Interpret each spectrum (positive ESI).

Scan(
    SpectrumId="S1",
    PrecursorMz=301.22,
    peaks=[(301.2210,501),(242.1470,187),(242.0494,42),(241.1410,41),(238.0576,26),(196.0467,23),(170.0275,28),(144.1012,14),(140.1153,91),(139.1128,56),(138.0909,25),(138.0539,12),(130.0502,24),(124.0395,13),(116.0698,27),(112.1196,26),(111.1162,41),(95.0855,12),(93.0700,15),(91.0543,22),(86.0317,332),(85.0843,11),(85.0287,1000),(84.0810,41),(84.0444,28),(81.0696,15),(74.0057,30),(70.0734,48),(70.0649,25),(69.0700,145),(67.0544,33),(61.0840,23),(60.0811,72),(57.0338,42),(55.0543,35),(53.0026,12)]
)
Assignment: Ion formula probably C16H30NO4+. What was isolated is the M+1 isotope of that ion. Confidence 0.77. Retention 4.3 min.

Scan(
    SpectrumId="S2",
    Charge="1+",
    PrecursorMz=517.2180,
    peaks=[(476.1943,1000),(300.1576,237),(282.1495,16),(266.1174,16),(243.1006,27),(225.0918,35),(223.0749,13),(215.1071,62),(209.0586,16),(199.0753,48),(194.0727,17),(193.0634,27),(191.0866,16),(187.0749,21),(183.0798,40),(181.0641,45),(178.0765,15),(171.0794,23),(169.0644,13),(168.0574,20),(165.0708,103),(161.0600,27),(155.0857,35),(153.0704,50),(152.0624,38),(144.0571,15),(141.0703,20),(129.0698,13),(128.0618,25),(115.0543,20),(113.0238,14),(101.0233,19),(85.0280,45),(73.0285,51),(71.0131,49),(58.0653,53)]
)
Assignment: By mass alone: 73.0285 C3H5O2+, 58.0653 C3H8N+. No formula scored well. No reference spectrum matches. Retention 4.3 min.

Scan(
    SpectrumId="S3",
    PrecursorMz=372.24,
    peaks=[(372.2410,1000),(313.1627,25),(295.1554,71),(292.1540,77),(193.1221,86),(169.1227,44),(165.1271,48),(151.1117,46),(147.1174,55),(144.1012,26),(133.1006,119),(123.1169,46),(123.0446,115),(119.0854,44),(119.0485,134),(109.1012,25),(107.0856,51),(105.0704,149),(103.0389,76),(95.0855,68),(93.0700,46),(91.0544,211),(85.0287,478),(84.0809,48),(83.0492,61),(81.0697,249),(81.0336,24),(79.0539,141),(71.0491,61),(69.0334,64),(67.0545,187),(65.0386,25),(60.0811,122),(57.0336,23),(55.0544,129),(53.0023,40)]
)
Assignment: By mass alone: 169.1227 C10H17O2+, 165.1271 C11H17O+, 151.1117 C10H15O+, 147.1174 C11H15+, 123.1169 C9H15+, 123.0446 C7H7O2+, 119.0854 C9H11+, 109.1012 C8H13+, 107.0856 C8H11+, 105.0704 C8H9+, 103.0389 C4H7O3+, 95.0855 C7H11+, 93.0700 C7H9+, 91.0544 C7H7+, 85.0287 C4H5O2+, 84.0809 C5H10N+, 83.0492 C5H7O+, 81.0697 C6H9+, 81.0336 C5H5O+, 79.0539 C6H7+, 71.0491 C4H7O+, 69.0334 C4H5O+, 67.0545 C5H7+, 65.0386 C5H5+, 60.0811 C3H10N+, 55.0544 C4H7+. Possible markers: 91.0544 (benzyl or tropylium), 85.0287 (the acylcarnitine marker). No formula scored well. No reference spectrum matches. Retention 4.3 min.

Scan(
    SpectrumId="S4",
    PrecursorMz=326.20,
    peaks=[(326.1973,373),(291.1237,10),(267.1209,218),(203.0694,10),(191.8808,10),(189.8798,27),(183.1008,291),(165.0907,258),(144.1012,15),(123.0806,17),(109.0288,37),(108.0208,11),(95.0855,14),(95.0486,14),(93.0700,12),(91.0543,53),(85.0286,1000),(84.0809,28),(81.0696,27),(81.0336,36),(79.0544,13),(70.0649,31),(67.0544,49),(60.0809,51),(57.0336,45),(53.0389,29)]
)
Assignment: By mass alone: 91.0543 C7H7+, 85.0286 C4H5O2+, 60.0809 C3H10N+. Possible markers: 85.0286 (the acylcarnitine marker). No formula scored well. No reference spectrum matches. Retention 4.3 min.

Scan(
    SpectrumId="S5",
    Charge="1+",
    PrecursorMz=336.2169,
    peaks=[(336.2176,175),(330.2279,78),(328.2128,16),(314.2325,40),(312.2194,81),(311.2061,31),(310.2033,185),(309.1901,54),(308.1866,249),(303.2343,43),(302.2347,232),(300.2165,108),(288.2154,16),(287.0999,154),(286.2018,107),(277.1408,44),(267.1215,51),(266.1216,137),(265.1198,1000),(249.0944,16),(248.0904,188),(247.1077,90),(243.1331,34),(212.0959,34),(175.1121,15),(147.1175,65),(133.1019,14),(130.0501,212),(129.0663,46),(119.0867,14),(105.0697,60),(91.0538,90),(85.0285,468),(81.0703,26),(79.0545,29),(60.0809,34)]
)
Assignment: By mass alone: 130.0501 C5H8NO3+, 105.0697 C8H9+, 91.0538 C7H7+, 85.0285 C4H5O2+. Possible markers: 85.0285 (the acylcarnitine marker). No formula scored well. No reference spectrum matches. Retention 4.3 min.

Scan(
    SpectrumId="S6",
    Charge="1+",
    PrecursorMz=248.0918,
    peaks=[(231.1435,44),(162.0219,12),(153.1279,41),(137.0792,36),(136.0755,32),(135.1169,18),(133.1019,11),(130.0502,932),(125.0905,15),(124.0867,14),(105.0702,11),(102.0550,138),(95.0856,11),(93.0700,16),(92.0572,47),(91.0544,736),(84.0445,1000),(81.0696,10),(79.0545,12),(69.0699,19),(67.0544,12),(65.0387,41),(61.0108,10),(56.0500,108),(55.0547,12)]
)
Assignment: By mass alone: 130.0502 C5H8NO3+, 102.0550 C4H8NO2+, 91.0544 C7H7+, 84.0445 C4H6NO+, 56.0500 C3H6N+. Possible markers: 91.0544 (benzyl or tropylium), 84.0445 (glutamate or glutamine fragment). No formula scored well. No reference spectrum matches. Retention 4.4 min.

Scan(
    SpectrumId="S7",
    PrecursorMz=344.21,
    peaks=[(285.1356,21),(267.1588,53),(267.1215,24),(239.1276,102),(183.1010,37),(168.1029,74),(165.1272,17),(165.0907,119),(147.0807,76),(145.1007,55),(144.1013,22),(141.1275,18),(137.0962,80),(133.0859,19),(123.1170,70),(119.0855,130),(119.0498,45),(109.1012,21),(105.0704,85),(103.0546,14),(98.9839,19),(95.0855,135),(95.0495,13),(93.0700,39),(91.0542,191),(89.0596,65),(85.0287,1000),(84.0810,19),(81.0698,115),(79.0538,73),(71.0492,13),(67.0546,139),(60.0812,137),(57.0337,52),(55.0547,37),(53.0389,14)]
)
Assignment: By mass alone: 145.1007 C11H13+, 137.0962 C9H13O+, 123.1170 C9H15+, 119.0855 C9H11+, 105.0704 C8H9+, 95.0855 C7H11+, 91.0542 C7H7+, 89.0596 C4H9O2+, 85.0287 C4H5O2+, 81.0698 C6H9+, 79.0538 C6H7+, 67.0546 C5H7+, 60.0812 C3H10N+, 57.0337 C3H5O+. Possible markers: 91.0542 (benzyl or tropylium), 85.0287 (the acylcarnitine marker). No formula scored well. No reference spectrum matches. Retention 4.4 min.

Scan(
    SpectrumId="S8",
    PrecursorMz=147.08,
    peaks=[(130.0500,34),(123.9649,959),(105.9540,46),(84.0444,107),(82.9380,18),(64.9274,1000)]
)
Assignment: Reads as inorganic or metal-containing ion. Confidence 0.80. Retention 4.4 min.

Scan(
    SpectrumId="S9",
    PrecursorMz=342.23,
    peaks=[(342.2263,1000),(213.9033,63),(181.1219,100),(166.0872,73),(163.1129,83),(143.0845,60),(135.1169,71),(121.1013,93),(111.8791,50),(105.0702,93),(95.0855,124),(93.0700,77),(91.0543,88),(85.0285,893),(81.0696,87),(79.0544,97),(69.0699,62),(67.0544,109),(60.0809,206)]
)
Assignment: By mass alone: 135.1169 C10H15+, 121.1013 C9H13+, 105.0702 C8H9+, 95.0855 C7H11+, 93.0700 C7H9+, 91.0543 C7H7+, 85.0285 C4H5O2+, 81.0696 C6H9+, 79.0544 C6H7+, 69.0699 C5H9+, 67.0544 C5H7+, 60.0809 C3H10N+. Possible markers: 85.0285 (the acylcarnitine marker). No formula scored well. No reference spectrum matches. Retention 4.4 min.

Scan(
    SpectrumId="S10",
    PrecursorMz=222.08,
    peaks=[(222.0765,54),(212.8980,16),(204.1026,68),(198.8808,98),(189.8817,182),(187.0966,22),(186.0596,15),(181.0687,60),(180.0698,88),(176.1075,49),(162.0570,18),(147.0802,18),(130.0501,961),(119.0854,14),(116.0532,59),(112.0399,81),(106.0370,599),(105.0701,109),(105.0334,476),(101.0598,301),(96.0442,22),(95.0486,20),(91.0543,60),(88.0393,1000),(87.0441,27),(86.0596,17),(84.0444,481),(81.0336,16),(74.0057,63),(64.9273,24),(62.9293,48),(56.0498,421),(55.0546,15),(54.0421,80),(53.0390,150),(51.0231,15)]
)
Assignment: By mass alone: 130.0501 C5H8NO3+, 105.0701 C8H9+, 101.0598 C5H9O2+, 91.0543 C7H7+, 88.0393 C3H6NO2+, 84.0444 C4H6NO+, 56.0498 C3H6N+, 53.0390 C4H5+. Possible markers: 84.0444 (glutamate or glutamine fragment). No formula scored well. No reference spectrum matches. Retention 4.4 min.

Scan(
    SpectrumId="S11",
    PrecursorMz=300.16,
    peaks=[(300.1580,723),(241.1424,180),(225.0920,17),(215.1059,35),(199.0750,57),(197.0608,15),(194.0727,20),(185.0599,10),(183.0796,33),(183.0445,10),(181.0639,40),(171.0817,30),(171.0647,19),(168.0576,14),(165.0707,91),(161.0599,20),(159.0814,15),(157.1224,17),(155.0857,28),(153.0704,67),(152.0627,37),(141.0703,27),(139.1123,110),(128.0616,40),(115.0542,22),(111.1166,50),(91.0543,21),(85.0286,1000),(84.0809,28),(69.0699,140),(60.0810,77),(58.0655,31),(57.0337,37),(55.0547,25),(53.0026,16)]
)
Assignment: By mass alone: 153.0704 C12H9+, 139.1123 C9H15O+, 111.1166 C8H15+, 85.0286 C4H5O2+, 69.0699 C5H9+, 60.0810 C3H10N+. Possible markers: 85.0286 (the acylcarnitine marker). No formula scored well. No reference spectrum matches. Retention 4.4 min.

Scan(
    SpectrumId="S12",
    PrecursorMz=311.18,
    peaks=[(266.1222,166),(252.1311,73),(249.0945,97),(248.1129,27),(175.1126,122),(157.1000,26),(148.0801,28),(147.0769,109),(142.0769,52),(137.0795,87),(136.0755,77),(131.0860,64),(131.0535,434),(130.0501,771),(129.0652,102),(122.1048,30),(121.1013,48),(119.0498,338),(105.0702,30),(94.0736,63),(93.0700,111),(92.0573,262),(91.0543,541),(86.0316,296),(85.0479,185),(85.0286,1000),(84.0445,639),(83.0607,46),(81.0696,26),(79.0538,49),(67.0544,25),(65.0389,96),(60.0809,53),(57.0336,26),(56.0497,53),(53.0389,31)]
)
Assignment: By mass alone: 147.0769 C5H11N2O3+, 136.0755 C8H10NO+, 131.0860 C10H11+, 93.0700 C7H9+, 91.0543 C7H7+, 85.0286 C4H5O2+, 84.0445 C4H6NO+, 65.0389 C5H5+, 60.0809 C3H10N+, 56.0497 C3H6N+. Possible markers: 91.0543 (benzyl or tropylium), 85.0286 (the acylcarnitine marker), 84.0445 (glutamate or glutamine fragment). No formula scored well. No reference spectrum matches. Retention 4.4 min.

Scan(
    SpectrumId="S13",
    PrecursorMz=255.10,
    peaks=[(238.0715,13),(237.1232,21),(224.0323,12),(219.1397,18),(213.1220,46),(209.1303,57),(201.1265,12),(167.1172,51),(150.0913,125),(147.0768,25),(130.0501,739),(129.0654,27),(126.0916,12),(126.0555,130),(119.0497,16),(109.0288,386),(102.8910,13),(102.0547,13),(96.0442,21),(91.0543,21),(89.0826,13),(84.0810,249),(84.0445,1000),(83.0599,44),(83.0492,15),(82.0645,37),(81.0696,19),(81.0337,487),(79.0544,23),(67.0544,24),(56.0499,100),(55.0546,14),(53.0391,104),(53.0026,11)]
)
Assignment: By mass alone: 150.0913 C9H12NO+, 126.0555 C6H8NO2+, 109.0288 C6H5O2+, 84.0810 C5H10N+, 84.0445 C4H6NO+, 81.0337 C5H5O+, 56.0499 C3H6N+, 53.0391 C4H5+. Possible markers: 84.0810 (lysine or pipecolate immonium), 84.0445 (glutamate or glutamine fragment). No formula scored well. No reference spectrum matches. Retention 4.4 min.

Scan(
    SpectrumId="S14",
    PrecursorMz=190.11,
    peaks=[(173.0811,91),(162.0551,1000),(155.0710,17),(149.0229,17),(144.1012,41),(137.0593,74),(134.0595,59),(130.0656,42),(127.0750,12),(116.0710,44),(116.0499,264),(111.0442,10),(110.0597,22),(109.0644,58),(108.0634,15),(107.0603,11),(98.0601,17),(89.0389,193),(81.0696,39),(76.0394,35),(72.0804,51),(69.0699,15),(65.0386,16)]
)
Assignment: By mass alone: 116.0499 C8H6N+, 72.0804 C4H10N+. No formula scored well. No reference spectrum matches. Retention 4.5 min.

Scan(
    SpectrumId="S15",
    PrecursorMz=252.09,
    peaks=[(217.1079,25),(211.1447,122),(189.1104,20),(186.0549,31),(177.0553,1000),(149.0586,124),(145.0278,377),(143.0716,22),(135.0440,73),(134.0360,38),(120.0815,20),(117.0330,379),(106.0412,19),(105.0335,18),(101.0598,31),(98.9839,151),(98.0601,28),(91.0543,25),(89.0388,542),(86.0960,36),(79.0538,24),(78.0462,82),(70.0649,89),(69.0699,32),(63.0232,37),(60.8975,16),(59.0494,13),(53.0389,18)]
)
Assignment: By mass alone: 89.0388 C7H5+, 70.0649 C4H8N+. No formula scored well. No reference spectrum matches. Retention 4.5 min.

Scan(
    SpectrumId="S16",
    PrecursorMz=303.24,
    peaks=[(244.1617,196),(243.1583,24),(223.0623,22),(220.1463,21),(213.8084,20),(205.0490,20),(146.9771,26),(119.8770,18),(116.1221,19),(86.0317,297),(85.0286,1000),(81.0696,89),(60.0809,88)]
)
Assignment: By mass alone: 85.0286 C4H5O2+, 81.0696 C6H9+, 60.0809 C3H10N+. Possible markers: 85.0286 (the acylcarnitine marker). No formula scored well. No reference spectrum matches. Retention 4.6 min.

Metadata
Organism or sample type: Homo sapiens
Acquired on: Q Exactive
Extract: chloroform/methanol/water (1:3:1)
Clinical group: resistant hypertension patients
Method: pHILIC, Q Exactive, positive mode MS/MS
Smoking: NonSmoker
Material: urine
Dataset: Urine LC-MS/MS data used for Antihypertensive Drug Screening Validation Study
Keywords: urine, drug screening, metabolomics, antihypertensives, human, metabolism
